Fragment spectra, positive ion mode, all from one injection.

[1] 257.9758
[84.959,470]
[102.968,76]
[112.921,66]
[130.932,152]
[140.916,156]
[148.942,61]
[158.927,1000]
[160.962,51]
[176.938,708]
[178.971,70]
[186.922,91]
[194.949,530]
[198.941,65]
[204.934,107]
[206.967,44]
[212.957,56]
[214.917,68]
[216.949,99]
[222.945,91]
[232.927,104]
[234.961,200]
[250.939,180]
Reads as inorganic or metal-containing ion. (p = 0.80). Observed at 0.2 min.

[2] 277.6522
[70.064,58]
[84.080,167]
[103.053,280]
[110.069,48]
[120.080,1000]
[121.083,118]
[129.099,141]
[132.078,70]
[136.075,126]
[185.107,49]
No confident match or formula. Observed at 2.8 min.

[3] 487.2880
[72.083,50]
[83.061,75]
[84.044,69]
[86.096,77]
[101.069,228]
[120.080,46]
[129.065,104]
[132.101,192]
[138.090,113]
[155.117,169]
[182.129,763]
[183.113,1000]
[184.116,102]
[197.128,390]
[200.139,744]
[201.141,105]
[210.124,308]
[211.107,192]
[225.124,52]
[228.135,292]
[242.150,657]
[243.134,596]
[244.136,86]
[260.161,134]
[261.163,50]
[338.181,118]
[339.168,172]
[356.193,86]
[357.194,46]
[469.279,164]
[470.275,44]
By mass alone: 155.117 C8H15N2O+, 132.101 C6H14NO2+, 129.065 C5H9N2O2+, 86.096 C5H12N+, 84.044 C4H6NO+, 83.061 C4H7N2+. Ranked ion formulas (unconfirmed): C21H39N6O7+ 0.26. Observed at 2.8 min.

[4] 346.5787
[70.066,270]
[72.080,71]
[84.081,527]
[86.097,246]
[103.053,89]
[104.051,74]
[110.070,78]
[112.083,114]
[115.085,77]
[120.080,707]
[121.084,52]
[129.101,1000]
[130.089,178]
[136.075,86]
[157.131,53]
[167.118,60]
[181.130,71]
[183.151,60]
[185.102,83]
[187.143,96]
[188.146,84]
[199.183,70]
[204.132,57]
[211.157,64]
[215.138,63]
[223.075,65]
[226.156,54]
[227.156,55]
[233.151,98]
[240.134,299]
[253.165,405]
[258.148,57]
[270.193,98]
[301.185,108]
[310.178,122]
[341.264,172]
By mass alone: 136.075 C8H10NO+, 120.080 C8H10N+, 110.070 C5H8N3+, 103.053 C8H7+, 86.097 C5H12N+, 84.081 C5H10N+, 72.080 C4H10N+. Often a marker: 120.080 (phenylalanine immonium), 86.097 (leucine or isoleucine immonium), 84.081 (lysine or pipecolate immonium); isomers are possible. Observed at 3.1 min.

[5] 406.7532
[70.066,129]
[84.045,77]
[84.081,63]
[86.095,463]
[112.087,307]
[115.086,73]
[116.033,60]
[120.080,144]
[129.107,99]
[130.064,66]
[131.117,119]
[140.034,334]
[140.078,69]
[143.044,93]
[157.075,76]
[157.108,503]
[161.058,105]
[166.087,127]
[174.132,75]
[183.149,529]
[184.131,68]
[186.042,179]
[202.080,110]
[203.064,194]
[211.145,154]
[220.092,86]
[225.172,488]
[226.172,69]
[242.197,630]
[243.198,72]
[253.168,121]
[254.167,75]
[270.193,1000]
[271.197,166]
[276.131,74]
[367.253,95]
By mass alone: 157.108 C6H13N4O+, 157.075 C10H9N2+, 143.044 C5H7N2O3+, 140.034 C6H6NO3+, 131.117 C6H15N2O+, 120.080 C8H10N+, 115.086 C5H11N2O+, 86.095 C5H12N+, 84.081 C5H10N+. Often a marker: 86.095 (leucine or isoleucine immonium); isomers are possible. Observed at 3.2 min.

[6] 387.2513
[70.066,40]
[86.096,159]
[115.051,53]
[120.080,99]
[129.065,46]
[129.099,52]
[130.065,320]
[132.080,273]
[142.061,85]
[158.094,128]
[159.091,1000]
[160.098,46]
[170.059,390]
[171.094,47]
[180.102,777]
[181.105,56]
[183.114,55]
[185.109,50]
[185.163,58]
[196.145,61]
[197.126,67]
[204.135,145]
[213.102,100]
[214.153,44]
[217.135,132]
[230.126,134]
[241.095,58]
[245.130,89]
By mass alone: 159.091 C10H11N2+, 132.080 C9H10N+, 130.065 C9H8N+, 120.080 C8H10N+, 86.096 C5H12N+. Often a marker: 159.091 (tryptophan immonium), 130.065 (indole methylene), 86.096 (leucine or isoleucine immonium); isomers are possible. Observed at 3.6 min.

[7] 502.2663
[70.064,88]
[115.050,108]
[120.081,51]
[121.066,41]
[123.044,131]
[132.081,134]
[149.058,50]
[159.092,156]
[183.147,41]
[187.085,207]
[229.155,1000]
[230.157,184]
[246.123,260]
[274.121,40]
Composition C25H36N5O6+; not identified further. Observed at 3.7 min.

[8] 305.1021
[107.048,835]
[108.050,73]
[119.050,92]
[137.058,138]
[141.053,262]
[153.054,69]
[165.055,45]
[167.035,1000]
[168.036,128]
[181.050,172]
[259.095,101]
Precursor loses CH2O2 to 259.095. By mass alone: 153.054 C8H9O3+. Observed at 4.3 min.

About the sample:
Organism: Mus musculus
Acquired on: impact
Preparation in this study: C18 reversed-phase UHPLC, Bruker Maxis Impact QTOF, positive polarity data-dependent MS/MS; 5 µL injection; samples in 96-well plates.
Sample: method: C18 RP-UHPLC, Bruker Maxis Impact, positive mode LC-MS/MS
Tags: GNPS, Metabolomics, mus musculus
